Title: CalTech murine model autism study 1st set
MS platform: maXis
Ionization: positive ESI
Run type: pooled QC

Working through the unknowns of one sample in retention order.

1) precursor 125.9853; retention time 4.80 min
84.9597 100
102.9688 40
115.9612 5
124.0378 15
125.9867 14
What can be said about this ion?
Reads as inorganic or metal-containing ion.

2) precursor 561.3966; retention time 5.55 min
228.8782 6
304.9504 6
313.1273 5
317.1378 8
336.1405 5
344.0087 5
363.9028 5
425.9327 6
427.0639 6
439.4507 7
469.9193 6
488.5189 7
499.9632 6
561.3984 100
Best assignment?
Ion formula probably C28H58NaO9+. This ion alone may not settle the call.

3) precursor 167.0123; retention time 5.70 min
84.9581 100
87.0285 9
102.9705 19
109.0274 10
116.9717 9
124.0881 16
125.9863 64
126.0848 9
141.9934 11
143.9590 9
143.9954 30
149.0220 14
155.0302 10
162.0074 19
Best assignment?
Reads as inorganic or metal-containing ion.
